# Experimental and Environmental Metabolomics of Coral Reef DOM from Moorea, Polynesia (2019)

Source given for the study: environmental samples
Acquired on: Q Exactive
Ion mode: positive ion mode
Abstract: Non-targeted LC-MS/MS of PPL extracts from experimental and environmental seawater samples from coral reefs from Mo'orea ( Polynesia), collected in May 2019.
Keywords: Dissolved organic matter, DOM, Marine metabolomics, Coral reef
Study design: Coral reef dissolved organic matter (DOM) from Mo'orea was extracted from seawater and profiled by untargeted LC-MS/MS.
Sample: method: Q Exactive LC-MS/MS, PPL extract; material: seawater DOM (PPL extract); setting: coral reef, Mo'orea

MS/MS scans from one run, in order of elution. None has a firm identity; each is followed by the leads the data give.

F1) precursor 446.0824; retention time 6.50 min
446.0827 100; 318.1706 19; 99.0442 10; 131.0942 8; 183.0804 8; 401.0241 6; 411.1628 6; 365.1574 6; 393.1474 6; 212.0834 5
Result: Mass differences fit C2H7N to 401.0241. By mass alone: 99.0442 C5H7O2+. No confident formula. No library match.

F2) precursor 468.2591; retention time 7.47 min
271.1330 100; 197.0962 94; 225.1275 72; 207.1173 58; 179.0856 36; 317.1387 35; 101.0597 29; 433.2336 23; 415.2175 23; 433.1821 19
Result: Tentative composition C24H38NO8+. (p = 0.56).
Fragment ions: m/z 101.0597 C5H9O2+; m/z 179.0856 C14H11+; m/z 197.0962 C14H13O+; m/z 207.1173 C16H15+; m/z 225.1275 C16H17O+

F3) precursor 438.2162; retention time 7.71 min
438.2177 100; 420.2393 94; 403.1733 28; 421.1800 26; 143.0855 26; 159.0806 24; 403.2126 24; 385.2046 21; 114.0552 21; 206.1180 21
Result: By mass alone: 143.0855 C11H11+, 114.0552 C5H8NO2+. No confident formula. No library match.
